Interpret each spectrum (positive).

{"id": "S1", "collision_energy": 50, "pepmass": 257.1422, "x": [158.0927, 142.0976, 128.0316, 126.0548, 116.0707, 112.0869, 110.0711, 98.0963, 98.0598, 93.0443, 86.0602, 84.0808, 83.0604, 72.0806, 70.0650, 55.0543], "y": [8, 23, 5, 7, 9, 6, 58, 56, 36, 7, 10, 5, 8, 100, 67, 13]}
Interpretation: By mass alone: 142.0976 C6H12N3O+, 112.0869 C5H10N3+, 110.0711 C5H8N3+, 98.0963 C6H12N+, 98.0598 C5H8NO+, 93.0443 C5H5N2+, 86.0602 C4H8NO+, 83.0604 C4H7N2+, 72.0806 C4H10N+, 70.0650 C4H8N+, 55.0543 C4H7+. Often a marker: 110.0711 (histidine immonium), 70.0650 (proline immonium); isomers are possible. The spectrum may be mixed. tR 739 s.

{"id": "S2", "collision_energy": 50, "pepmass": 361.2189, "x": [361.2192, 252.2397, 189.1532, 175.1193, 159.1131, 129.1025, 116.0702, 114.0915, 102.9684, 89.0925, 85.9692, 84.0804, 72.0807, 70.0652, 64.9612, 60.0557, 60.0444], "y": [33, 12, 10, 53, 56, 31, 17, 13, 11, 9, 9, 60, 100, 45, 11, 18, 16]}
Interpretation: Tentatively Ser-Val-Arg, CC(C)C(NC(=O)C(N)CO)C(=O)NC(CCCN=C(N)N)C(=O)O or a related isomer (C14H28N6O5, [M+H]+). tR 738 s.
Structure candidates for C14H28N6O5 [M+H]+, most likely first: Ser-Val-Arg, CC(C)C(NC(=O)C(N)CO)C(=O)NC(CCCN=C(N)N)C(=O)O, p=51%; none of these, p=49%
Peaks: 60.0444 C2H6NO+; 70.0652 C4H8N+; 72.0807 C4H10N+; 84.0804 C5H10N+; 114.0915 C6H12NO+; 116.0702 C5H10NO2+; 129.1025 C6H13N2O+; 159.1131 C7H15N2O2+; 175.1193 C6H15N4O2+ (loss of C8H14N2O3); 361.2192 C14H29N6O5+ (precursor)

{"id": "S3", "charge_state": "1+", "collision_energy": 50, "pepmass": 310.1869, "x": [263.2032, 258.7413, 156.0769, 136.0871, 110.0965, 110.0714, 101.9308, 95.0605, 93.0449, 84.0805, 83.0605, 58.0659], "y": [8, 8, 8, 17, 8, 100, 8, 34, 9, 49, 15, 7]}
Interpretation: Ion formula probably C14H24N5O3+. tR 744 s.
Structure candidates for C14H25N5O4 [M+H-H2O]+, most likely first: NC(CCCCNCCNC(Cc1cnc[nH]1)C(=O)O)C(=O)O (in silico), p=8%; NCCCCC(NCCNC(Cc1cnc[nH]1)C(=O)O)C(=O)O (in silico), p=3%; none of these, p=89%
Peaks: 58.0659 C3H8N+; 83.0605 C4H7N2+; 84.0805 C5H10N+; 93.0449 C5H5N2+; 95.0605 C5H7N2+; 110.0714 C5H8N3+; 110.0965 C7H12N+; 136.0871 C7H10N3+ (loss of C7H14N2O3); 156.0769 C6H10N3O2+ (loss of C8H14N2O)

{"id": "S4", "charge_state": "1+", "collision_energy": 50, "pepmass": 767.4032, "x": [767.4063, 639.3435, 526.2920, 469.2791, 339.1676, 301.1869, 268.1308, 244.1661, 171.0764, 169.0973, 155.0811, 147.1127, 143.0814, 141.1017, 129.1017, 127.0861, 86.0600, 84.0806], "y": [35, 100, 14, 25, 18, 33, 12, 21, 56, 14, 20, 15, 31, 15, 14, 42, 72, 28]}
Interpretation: Ion formula probably C33H55N10O11+. tR 744 s.
Peaks: 84.0806 C5H10N+; 86.0600 C4H8NO+; 127.0861 C6H11N2O+; 129.1017 C6H13N2O+; 141.1017 C7H13N2O+; 143.0814 C6H11N2O2+; 147.1127 C6H15N2O2+; 155.0811 C7H11N2O2+; 169.0973 C8H13N2O2+; 171.0764 C7H11N2O3+; 244.1661 C11H22N3O3+; 268.1308 C13H14N7+; 301.1869 C13H25N4O4+; 339.1676 C16H19N8O+; 639.3435 C28H47N8O9+ (loss of C5H8N2O2); 767.4063 C33H55N10O11+ (precursor)

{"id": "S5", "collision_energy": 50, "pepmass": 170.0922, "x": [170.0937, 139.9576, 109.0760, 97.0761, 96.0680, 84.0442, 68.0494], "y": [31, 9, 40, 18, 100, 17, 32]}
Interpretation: [M+H]+ of C7H11N3O2; best candidate, uncertain: 3-methylhistidine, Cn1cncc1CC(N)C(=O)O. tR 739 s.
Structure candidates for C7H11N3O2 [M+H]+, most likely first: 3-methylhistidine, Cn1cncc1CC(N)C(=O)O, p=58%; 1-Methyl-L-histidine, Cn1cnc(CC(N)C(=O)O)c1, p=8%; none of these, p=34%
Peaks: 68.0494 C4H6N+ (loss of C3H6N2O2); 84.0442 C4H6NO+ (loss of C3H6N2O); 97.0761 C5H9N2+ (loss of C2H3NO2); 109.0760 C6H9N2+ (loss of CH3NO2); 170.0937 C7H12N3O2+ (precursor)

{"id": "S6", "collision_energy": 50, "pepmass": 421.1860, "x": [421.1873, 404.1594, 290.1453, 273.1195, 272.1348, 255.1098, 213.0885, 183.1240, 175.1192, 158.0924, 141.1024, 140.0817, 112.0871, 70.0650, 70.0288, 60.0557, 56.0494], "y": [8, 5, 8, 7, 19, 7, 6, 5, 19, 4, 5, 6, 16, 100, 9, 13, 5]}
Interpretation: Tentatively Arg-Asp-Met, CSCCC(NC(=O)C(CC(=O)O)NC(=O)C(N)CCCN=C(N)N)C(=O)O or a related isomer (C15H28N6O6S, [M+H]+). tR 741 s.
Structure candidates for C15H28N6O6S [M+H]+, most likely first: Arg-Asp-Met, CSCCC(NC(=O)C(CC(=O)O)NC(=O)C(N)CCCN=C(N)N)C(=O)O, p=59%; none of these, p=41%
Peaks: 56.0494 C3H6N+; 70.0288 C3H4NO+; 70.0650 C4H8N+; 112.0871 C5H10N3+; 140.0817 C6H10N3O+; 141.1024 C7H13N2O+; 158.0924 C6H12N3O2+; 175.1192 C6H15N4O2+; 183.1240 C8H15N4O+; 213.0885 C10H9N6+; 272.1348 C10H18N5O4+ (loss of C5H11NO2S); 273.1195 C10H17N4O5+ (loss of C5H12N2OS); 290.1453 C10H20N5O5+ (loss of C5H9NOS); 404.1594 C15H26N5O6S+ (loss of NH3); 421.1873 C15H29N6O6S+ (precursor)

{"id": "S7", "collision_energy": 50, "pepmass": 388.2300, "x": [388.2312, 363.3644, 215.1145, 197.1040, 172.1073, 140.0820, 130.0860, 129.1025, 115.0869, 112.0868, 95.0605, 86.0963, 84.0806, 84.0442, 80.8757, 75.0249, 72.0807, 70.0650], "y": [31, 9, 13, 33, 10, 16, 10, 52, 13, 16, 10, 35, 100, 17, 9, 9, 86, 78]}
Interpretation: By mass alone: 140.0820 C6H10N3O+, 130.0860 C6H12NO2+, 129.1025 C6H13N2O+, 115.0869 C5H11N2O+, 112.0868 C5H10N3+, 95.0605 C5H7N2+, 86.0963 C5H12N+, 84.0806 C5H10N+, 84.0442 C4H6NO+, 72.0807 C4H10N+, 70.0650 C4H8N+. Often a marker: 86.0963 (leucine or isoleucine immonium), 84.0806 (lysine or pipecolate immonium), 84.0442 (glutamate or glutamine fragment); isomers are possible. Candidate ion formulas, none certain: C17H35NNaO7+ (52% of fragment height); C23H34NO2S+ (46% of fragment height); C15H30N7O5+ (80% of fragment height). tR 745 s.

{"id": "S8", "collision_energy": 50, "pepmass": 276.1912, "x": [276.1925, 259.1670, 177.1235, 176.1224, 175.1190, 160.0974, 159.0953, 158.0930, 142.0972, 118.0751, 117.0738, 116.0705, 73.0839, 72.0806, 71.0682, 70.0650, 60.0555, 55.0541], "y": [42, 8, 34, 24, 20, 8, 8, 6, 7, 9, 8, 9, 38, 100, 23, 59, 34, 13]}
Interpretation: By mass alone: 142.0972 C6H12N3O+, 116.0705 C5H10NO2+, 72.0806 C4H10N+, 70.0650 C4H8N+, 55.0541 C4H7+. Often a marker: 70.0650 (proline immonium); isomers are possible. The spectrum may be mixed. tR 738 s.

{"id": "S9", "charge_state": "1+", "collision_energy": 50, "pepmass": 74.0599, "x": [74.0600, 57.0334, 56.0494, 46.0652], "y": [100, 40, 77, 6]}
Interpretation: The ion is C3H8NO+. May be an in-source fragment. tR 736 s.
Peaks: 46.0652 C2H8N+ (loss of CO); 56.0494 C3H6N+ (loss of H2O); 57.0334 C3H5O+ (loss of NH3); 74.0600 C3H8NO+ (precursor)

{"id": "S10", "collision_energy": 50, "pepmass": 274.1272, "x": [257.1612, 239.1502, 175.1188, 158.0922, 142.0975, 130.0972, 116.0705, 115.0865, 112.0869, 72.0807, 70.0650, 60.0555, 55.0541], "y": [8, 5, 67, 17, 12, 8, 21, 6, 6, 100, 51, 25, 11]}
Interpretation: By mass alone: 158.0922 C6H12N3O2+, 142.0975 C6H12N3O+, 130.0972 C5H12N3O+, 116.0705 C5H10NO2+, 115.0865 C5H11N2O+, 112.0869 C5H10N3+, 72.0807 C4H10N+, 70.0650 C4H8N+, 55.0541 C4H7+. Often a marker: 70.0650 (proline immonium); isomers are possible. The spectrum may be mixed. tR 736 s.

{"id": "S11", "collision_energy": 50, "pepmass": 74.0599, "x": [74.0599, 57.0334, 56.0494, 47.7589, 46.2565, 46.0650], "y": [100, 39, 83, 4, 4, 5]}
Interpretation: Likely formula C3H7NO ([M+H]+, ion C3H8NO+). tR 742 s.
Structure candidates for C3H7NO [M+H]+, most likely first: Aminoacetone, CC(=O)CN, p=39%; Propanamide, CCC(N)=O, p=9%; 2-aminoprop-2-en-1-ol, C=C(N)CO, p=3%; none of these, p=49%
Peaks: 46.0650 C2H8N+ (loss of CO); 56.0494 C3H6N+ (loss of H2O); 57.0334 C3H5O+ (loss of NH3); 74.0599 C3H8NO+ (precursor)

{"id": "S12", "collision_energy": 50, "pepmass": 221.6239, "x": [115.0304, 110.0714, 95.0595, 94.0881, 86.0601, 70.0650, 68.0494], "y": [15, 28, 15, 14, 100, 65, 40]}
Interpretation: No confident match or formula. tR 744 s.

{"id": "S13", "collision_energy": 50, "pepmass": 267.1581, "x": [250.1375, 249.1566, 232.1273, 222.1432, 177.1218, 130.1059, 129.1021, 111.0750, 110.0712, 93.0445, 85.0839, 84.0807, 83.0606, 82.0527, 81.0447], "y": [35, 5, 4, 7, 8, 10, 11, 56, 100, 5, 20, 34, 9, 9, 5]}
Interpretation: By mass alone: 129.1021 C6H13N2O+, 110.0712 C5H8N3+, 84.0807 C5H10N+, 83.0606 C4H7N2+. Often a marker: 110.0712 (histidine immonium), 84.0807 (lysine or pipecolate immonium); isomers are possible. The spectrum may be mixed. tR 743 s.

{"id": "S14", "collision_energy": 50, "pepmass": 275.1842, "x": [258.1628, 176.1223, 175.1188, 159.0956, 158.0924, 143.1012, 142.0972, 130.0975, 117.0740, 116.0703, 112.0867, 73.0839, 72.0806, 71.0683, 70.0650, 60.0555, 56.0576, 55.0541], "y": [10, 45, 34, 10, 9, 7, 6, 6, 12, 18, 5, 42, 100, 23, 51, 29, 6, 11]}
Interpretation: By mass alone: 158.0924 C6H12N3O2+, 142.0972 C6H12N3O+, 130.0975 C5H12N3O+, 72.0806 C4H10N+, 70.0650 C4H8N+, 55.0541 C4H7+. Often a marker: 70.0650 (proline immonium); isomers are possible. The spectrum may be mixed. tR 737 s.

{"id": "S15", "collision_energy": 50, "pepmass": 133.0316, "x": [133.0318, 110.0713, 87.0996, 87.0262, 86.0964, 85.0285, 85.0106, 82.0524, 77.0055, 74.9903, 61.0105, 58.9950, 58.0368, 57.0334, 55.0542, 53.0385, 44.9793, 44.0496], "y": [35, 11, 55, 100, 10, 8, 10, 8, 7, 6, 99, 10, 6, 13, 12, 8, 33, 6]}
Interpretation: Likely formula C5H8O2S ([M+H]+, ion C5H9O2S+). The spectrum may be mixed. tR 744 s.
Structure candidates for C5H8O2S [M+H]+, most likely first: 3-methylsulfanyloxolan-2-one, CSC1CCOC1=O, p=19%; none of these, p=81%
Peaks: 44.9793 CHS+ (loss of C4H8O2); 53.0385 C4H5+ (loss of CH4O2S); 55.0542 C4H7+ (loss of CH2O2S); 57.0334 C3H5O+ (loss of C2H4OS); 58.9950 C2H3S+ (loss of C3H6O2); 61.0105 C2H5S+ (loss of C3H4O2); 74.9903 C2H3OS+ (loss of C3H6O); 77.0055 C2H5OS+ (loss of C3H4O); 85.0106 C4H5S+ (loss of CH4O2); 85.0285 C4H5O2+ (loss of CH4S); 87.0262 C4H7S+ (loss of CH2O2); 133.0318 C5H9O2S+ (precursor)

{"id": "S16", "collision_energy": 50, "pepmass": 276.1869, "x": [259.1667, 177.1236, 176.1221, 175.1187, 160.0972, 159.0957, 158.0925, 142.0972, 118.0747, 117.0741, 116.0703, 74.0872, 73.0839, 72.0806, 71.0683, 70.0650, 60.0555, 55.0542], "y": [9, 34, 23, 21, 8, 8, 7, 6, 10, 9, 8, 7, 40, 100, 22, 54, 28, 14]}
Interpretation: By mass alone: 142.0972 C6H12N3O+, 72.0806 C4H10N+, 70.0650 C4H8N+, 55.0542 C4H7+. Often a marker: 70.0650 (proline immonium); isomers are possible. The spectrum may be mixed. tR 737 s.

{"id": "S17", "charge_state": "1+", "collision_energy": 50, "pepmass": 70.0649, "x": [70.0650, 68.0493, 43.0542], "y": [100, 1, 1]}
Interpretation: The ion is C4H8N+. tR 742 s.
Peaks: 43.0542 C3H7+ (loss of HCN); 70.0650 C4H8N+ (precursor)

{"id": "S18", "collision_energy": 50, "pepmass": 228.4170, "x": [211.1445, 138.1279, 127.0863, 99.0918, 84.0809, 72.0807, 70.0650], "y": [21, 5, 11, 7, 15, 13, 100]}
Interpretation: No confident match or formula. tR 739 s.

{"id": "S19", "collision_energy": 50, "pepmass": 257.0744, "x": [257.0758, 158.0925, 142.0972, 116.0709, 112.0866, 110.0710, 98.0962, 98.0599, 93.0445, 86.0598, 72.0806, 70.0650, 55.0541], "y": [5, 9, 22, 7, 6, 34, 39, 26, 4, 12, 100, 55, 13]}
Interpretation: By mass alone: 116.0709 C5H10NO2+, 110.0710 C5H8N3+, 98.0599 C5H8NO+, 86.0598 C4H8NO+, 72.0806 C4H10N+, 70.0650 C4H8N+, 55.0541 C4H7+. Often a marker: 110.0710 (histidine immonium), 70.0650 (proline immonium); isomers are possible. Candidate ion formulas, none certain: C8H14N2NaO6+ (63% of fragment height). The spectrum may be mixed. tR 737 s.

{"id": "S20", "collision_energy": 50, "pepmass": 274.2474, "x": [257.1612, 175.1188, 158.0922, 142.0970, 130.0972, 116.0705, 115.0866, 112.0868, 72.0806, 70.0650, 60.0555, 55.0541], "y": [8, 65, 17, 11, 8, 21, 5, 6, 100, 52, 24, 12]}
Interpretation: By mass alone: 130.0972 C5H12N3O+, 116.0705 C5H10NO2+, 72.0806 C4H10N+, 70.0650 C4H8N+, 55.0541 C4H7+. Often a marker: 70.0650 (proline immonium); isomers are possible. The spectrum may be mixed. tR 739 s.

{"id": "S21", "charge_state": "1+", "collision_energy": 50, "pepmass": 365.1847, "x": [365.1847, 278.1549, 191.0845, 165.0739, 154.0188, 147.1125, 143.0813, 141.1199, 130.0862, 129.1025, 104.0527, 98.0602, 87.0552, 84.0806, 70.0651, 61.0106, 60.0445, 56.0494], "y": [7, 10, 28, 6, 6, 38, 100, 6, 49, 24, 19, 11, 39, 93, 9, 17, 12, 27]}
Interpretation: Tentatively Ser-Met-Lys, CSCCC(NC(=O)C(N)CO)C(=O)NC(CCCCN)C(=O)O or a related isomer (C14H28N4O5S, [M+H]+). Class: Polypeptides. tR 741 s.
Structure candidates for C14H28N4O5S [M+H]+, most likely first: Ser-Met-Lys, CSCCC(NC(=O)C(N)CO)C(=O)NC(CCCCN)C(=O)O, p=62%; none of these, p=38%
Peaks: 56.0494 C3H6N+; 60.0445 C2H6NO+; 61.0106 C2H5S+; 70.0651 C4H8N+; 84.0806 C5H10N+; 87.0552 C3H7N2O+; 98.0602 C5H8NO+; 104.0527 C4H10NS+; 129.1025 C6H13N2O+; 130.0862 C6H12NO2+; 143.0813 C6H11N2O2+; 147.1125 C6H15N2O2+; 191.0845 C7H15N2O2S+ (loss of C7H14N2O3); 365.1847 C14H29N4O5S+ (precursor)

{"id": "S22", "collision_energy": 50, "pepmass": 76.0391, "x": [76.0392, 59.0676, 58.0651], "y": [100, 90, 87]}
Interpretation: Ion formula probably C2H6NO2+. tR 743 s.

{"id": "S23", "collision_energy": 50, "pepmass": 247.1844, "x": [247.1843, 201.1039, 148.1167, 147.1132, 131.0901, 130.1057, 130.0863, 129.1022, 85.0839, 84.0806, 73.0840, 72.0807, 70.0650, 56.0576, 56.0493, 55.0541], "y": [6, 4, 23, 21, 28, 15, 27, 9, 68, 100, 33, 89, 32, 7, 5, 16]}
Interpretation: Likely formula C11H23N3O3 ([M+H]+, ion C11H24N3O3+). The selected precursor is its M+1 isotope peak. tR 744 s.

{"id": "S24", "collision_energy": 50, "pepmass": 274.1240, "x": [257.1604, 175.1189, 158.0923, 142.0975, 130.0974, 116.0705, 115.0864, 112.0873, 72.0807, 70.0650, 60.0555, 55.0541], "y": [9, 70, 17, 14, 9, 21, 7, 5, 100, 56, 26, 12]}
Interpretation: By mass alone: 116.0705 C5H10NO2+, 72.0807 C4H10N+, 70.0650 C4H8N+, 55.0541 C4H7+. Often a marker: 70.0650 (proline immonium); isomers are possible. The spectrum may be mixed. tR 740 s.

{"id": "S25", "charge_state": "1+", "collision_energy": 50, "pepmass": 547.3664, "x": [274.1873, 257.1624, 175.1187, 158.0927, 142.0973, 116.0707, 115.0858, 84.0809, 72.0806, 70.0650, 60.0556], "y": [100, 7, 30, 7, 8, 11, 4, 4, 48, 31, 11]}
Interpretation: Ion formula probably C22H47N10O6+. tR 739 s.
Peaks: 70.0650 C4H8N+; 72.0806 C4H10N+; 84.0809 C5H10N+; 115.0858 C5H11N2O+; 116.0707 C5H10NO2+; 142.0973 C6H12N3O+; 158.0927 C6H12N3O2+; 175.1187 C6H15N4O2+; 274.1873 C11H24N5O3+

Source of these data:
Species: Escherichia coli
MS platform: Thermo Orbitrap Exploris 240
Treatment: untreated growth control
Time: 2 h
Strain: clinical isolate
Material: culture supernatant
Run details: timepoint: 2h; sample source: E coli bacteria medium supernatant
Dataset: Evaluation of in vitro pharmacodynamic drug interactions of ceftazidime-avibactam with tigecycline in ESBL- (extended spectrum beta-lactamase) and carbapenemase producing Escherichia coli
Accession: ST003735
